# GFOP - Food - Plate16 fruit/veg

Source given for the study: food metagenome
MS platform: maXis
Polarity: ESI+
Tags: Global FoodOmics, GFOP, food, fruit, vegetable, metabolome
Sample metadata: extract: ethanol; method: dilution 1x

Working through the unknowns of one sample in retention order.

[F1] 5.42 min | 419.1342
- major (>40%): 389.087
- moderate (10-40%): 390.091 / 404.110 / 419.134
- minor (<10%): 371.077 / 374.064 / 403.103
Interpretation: Main product ions: 403.103 C20H19O9+, 389.087 C19H17O9+, 371.077 C19H15O8+. Tentatively 7-Hydroxy-3,3',4',5,6,8-hexamethoxyflavone, COc1ccc(-c2oc3c(OC)c(O)c(OC)c(OC)c3c(=O)c2OC)cc1OC or a related isomer (C21H22O9, [M+H]+). Class: Flavonoids.
Possible structures for C21H22O9 [M+H]+ (probability): COc1ccc(-c2oc3c(OC)c(OC)c(OC)c(O)c3c(=O)c2OC)cc1OC: 30% | Natsudaidain, COc1ccc(-c2oc3c(OC)c(OC)c(OC)c(OC)c3c(=O)c2O)cc1OC: 7% | 7-Hydroxy-3,3',4',5,6,8-hexamethoxyflavone, COc1ccc(-c2oc3c(OC)c(O)c(OC)c(OC)c3c(=O)c2OC)cc1OC: 5% | Gardenin A, COc1cc(-c2cc(=O)c3c(O)c(OC)c(OC)c(OC)c3o2)cc(OC)c1OC: 3% | something else: 55%

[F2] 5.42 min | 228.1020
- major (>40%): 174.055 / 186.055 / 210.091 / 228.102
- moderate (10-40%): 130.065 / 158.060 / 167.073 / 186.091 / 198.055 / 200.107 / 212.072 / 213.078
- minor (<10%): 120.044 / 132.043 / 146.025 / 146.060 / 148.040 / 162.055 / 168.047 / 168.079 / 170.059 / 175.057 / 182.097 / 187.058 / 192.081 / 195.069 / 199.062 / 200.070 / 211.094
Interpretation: Fragment formulas: 210.091 C14H12NO+, 186.055 C11H8NO2+, 174.055 C10H8NO2+, 158.060 C10H8NO+. [M+H]+ of C14H13NO2, probably 2,2-dimethyl-4aH-pyrano[3,2-c]quinolin-5-one, CC1(C)C=CC2C(=O)N=c3ccccc3=C2O1. Class: Quinolines and derivatives.
Possible structures for C14H13NO2 [M+H]+ (probability): 2,2-dimethyl-4aH-pyrano[3,2-c]quinolin-5-one, CC1(C)C=CC2C(=O)N=c3ccccc3=C2O1: 72% | something else: 28%

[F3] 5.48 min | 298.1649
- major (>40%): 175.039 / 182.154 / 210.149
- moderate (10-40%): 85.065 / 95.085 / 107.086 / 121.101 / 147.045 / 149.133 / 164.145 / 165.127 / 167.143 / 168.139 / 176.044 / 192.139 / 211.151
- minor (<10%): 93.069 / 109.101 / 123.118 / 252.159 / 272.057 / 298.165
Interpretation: Ion C15H24NO5+, likely [M+H]+ of C15H23NO5; structure open.

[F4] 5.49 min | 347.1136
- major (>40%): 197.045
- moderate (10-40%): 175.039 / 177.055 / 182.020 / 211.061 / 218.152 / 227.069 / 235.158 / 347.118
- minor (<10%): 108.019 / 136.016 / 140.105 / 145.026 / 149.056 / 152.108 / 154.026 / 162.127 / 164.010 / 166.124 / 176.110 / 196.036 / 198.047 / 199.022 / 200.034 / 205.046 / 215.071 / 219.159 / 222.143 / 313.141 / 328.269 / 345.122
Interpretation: Ion formula probably C18H19O7+.

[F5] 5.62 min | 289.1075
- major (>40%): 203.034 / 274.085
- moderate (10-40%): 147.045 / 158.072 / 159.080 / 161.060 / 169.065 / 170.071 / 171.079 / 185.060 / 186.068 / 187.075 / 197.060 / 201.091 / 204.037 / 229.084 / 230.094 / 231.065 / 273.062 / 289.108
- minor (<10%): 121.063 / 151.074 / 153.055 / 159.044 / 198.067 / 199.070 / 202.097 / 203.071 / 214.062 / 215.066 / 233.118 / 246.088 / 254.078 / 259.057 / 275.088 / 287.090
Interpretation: Ion C16H17O5+, likely [M+H]+ of C16H16O5; structure open.

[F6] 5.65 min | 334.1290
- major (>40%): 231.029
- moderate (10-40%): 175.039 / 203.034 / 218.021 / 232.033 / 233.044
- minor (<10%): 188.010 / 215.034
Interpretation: Likely Byakangelicol, COc1c2ccoc2c(OCC2OC2(C)C)c2oc(=O)ccc12 or a close isomer (C17H16O6, [M+NH4]+). Class: Coumarins and derivatives.
Possible structures for C17H16O6 [M+NH4]+ (probability): Byakangelicol, COc1c2ccoc2c(OCC2OC2(C)C)c2oc(=O)ccc12: 41% | Isobyakangelicol, COc1c2ccoc2c(OCC(=O)C(C)C)c2oc(=O)ccc12: 19% | Apaensin, C=C(C)C(O)COc1c2ccoc2c(OC)c2oc(=O)ccc12: 11% | something else: 29%

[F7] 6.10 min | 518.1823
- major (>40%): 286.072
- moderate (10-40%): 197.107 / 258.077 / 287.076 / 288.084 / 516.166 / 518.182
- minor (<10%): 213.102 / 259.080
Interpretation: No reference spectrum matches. No confident formula.

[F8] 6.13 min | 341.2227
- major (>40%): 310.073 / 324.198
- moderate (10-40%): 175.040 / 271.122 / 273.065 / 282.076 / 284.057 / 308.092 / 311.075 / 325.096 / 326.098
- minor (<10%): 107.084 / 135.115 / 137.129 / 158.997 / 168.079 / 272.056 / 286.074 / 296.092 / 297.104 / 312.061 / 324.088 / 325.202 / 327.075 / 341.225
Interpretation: Ion formula C21H29N2O2+; adduct and structure open. This scan alone may not settle the call.

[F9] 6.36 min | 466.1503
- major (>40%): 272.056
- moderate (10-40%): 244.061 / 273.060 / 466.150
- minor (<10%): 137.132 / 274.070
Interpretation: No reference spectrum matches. Ranked ion formulas (unconfirmed): C17H28N3O10S+ (100% of fragment height).

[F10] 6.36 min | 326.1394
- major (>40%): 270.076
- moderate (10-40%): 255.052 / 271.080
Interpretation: Ion C19H20NO4+, likely [M+H]+ of C19H19NO4; structure open.
Possible structures for C19H19NO4 [M+H]+ (probability): Junosine, CC(C)=CCc1c(O)cc2c(c1O)c(=O)c1cccc(O)c1n2C: 22% | Buxifoliadine C, COc1cc2[nH]c3c(O)cccc3c(=O)c2c(O)c1CC=C(C)C: 10% | Glycocitrine-I, CC(C)=CCc1c(O)cc(O)c2c(=O)c3cccc(O)c3n(C)c12: 6% | something else: 62%

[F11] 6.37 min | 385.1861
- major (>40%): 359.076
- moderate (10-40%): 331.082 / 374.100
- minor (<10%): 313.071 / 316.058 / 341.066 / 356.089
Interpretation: Ion formula probably C19H29O8+. This scan alone may not settle the call. Much of the strong signal is not assigned to this ion.

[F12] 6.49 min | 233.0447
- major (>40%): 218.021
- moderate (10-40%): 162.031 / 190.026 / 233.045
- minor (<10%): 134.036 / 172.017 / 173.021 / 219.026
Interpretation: Ion formula probably C12H9O5+. This ion alone may not settle the call.

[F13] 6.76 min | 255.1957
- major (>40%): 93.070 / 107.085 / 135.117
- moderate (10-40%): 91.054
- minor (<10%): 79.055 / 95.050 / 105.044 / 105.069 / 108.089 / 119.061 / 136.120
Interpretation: Ion C15H27O3+, likely [M+H]+ of C15H26O3; structure open.

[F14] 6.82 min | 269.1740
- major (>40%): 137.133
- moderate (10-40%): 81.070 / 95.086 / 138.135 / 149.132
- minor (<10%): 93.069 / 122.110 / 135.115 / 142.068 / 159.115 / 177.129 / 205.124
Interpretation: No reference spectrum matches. No confident formula. Losses from the precursor: C5H8O4 to 137.133. Small ions: 149.132 C11H17+, 137.133 C10H17+, 81.070 C6H9+.

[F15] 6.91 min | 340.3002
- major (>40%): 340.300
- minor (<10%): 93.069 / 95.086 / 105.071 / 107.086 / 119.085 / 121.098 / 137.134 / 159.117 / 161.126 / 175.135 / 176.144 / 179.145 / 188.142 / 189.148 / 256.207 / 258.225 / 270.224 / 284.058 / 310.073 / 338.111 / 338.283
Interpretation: Ion formula probably C24H38N+. This scan alone may not settle the call.

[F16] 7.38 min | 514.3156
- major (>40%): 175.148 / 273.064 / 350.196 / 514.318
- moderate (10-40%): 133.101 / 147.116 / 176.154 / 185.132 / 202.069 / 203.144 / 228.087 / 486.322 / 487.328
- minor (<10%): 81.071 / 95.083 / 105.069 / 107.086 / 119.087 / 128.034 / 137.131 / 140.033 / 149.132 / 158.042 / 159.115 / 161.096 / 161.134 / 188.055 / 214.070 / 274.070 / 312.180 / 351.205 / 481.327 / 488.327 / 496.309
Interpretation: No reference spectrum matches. Ranked ion formulas (unconfirmed): C30H44NO6+ (68% of fragment height). Small ions: 149.132 C11H17+, 147.116 C11H15+, 133.101 C10H13+.
